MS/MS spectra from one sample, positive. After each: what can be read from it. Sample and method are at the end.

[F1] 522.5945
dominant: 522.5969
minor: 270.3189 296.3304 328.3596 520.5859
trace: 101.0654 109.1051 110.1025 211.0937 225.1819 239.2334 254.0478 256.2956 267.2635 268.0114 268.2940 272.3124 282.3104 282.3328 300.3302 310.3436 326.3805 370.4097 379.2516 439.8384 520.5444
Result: Best ion formula, uncertain: C36H76N+. This scan alone may not settle the call. RT 9.2 min.

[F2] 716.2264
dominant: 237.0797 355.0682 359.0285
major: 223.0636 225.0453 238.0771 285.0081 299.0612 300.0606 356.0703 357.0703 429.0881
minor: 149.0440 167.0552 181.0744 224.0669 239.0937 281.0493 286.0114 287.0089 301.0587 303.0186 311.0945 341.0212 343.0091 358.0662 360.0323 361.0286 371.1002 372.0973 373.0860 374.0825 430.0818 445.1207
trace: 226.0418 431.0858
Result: Likely siloxane background ion. RT 9.3 min.

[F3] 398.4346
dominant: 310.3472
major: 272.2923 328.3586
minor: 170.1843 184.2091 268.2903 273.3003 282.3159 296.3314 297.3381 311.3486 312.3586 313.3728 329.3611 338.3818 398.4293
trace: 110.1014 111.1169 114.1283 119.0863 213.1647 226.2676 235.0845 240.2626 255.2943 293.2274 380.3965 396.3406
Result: Best ion formula, uncertain: C26H56NO+. This scan alone may not settle the call. RT 9.3 min.
Peak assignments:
328.3586 C21H46NO+ loss of C5H10
310.3472 C21H44N+ loss of C5H12O
296.3314 C20H42N+
282.3159 C19H40N+

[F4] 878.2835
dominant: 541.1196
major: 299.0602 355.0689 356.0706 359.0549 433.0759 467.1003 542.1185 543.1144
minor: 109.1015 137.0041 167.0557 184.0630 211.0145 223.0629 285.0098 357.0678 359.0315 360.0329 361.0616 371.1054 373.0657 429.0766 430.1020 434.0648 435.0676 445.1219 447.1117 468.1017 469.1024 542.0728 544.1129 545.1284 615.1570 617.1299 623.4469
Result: Likely siloxane background ion. This scan alone may not settle the call. RT 9.4 min.

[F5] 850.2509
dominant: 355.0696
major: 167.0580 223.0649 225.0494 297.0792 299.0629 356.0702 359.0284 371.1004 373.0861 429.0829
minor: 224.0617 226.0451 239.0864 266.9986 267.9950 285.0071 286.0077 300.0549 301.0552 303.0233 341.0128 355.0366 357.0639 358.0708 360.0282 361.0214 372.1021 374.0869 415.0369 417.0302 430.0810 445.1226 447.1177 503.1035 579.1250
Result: Likely siloxane background ion. RT 9.4 min.

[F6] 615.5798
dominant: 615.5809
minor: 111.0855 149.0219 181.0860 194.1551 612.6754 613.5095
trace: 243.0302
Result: Ion formula C38H76N2NaO2+; adduct and structure open. This ion alone may not settle the call. RT 9.5 min.

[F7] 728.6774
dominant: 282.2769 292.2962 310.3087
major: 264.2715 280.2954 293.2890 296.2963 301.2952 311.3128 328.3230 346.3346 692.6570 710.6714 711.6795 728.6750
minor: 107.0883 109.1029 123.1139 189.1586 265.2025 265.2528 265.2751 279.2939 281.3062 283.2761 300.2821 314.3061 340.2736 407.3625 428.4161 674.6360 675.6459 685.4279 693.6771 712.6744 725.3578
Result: Best ion formula, uncertain: C44H90NO6+. This scan alone may not settle the call. RT 9.5 min.

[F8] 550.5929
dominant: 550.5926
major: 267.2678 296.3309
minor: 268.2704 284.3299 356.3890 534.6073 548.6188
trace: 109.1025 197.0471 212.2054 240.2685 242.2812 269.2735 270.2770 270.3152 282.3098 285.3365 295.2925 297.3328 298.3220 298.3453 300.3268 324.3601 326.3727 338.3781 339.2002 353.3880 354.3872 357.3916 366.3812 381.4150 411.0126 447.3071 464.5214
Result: Candidate ion formulas, none certain: C37H76NO+ (score 0.60, explains 47%). Top candidate: [M+H]+ of C37H75NO. Assuming C37H76NO+: peaks explained: 464.5214 C32H66N+, 356.3890 C23H50NO+, 338.3781 C23H48N+, 300.3268 C19H42NO+, 296.3309 C20H42N+, 270.3152 C18H40N+, 267.2678 C18H35O+, 240.2685 C16H34N+. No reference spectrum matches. RT 9.5 min.

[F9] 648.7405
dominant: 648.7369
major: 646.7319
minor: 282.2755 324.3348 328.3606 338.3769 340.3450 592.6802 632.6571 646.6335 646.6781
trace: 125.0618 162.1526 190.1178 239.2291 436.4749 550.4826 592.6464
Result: Best ion formula, uncertain: C45H94N+. This scan alone may not settle the call. RT 9.5 min.

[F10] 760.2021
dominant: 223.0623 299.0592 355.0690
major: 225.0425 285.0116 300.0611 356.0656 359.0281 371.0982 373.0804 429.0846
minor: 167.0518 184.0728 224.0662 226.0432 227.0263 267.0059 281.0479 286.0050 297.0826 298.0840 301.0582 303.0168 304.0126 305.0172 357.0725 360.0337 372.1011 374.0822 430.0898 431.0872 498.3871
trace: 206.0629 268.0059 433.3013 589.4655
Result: Likely siloxane background ion. RT 9.7 min.

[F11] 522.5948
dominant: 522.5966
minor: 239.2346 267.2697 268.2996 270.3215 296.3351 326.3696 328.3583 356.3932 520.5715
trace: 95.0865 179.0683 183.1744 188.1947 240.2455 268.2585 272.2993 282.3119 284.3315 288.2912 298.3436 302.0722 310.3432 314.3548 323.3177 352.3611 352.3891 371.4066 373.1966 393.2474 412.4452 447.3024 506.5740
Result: Best ion formula, uncertain: C36H76N+. This scan alone may not settle the call. RT 9.7 min.

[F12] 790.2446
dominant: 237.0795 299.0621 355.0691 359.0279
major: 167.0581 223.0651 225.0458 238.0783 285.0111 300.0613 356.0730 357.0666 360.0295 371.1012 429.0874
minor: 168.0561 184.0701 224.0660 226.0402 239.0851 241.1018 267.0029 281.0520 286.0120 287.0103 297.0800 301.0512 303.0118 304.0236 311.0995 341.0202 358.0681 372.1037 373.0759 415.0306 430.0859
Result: Likely siloxane background ion. RT 9.7 min.

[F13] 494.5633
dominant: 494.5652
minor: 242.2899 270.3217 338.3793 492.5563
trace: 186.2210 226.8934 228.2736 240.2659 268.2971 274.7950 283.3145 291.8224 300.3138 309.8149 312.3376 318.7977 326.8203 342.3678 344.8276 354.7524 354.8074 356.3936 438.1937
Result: Best ion formula, uncertain: C34H72N+. This scan alone may not settle the call. RT 9.8 min.

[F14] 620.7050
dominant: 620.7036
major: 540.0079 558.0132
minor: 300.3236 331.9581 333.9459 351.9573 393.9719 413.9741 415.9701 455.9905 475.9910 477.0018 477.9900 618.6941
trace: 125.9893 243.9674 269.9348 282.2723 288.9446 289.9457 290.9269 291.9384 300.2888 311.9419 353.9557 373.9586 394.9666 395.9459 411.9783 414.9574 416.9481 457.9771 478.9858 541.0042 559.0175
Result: Likely inorganic or metal-containing ion. RT 9.8 min.

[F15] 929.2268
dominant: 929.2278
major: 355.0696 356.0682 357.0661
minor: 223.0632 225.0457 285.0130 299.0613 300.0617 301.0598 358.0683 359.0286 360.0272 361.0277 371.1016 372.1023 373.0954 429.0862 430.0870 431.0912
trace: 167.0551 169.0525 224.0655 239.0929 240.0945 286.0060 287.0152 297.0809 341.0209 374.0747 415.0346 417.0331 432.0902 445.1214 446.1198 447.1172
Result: Likely siloxane background ion. RT 9.9 min.

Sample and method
Acquired on: maXis
Run type: blank
Method: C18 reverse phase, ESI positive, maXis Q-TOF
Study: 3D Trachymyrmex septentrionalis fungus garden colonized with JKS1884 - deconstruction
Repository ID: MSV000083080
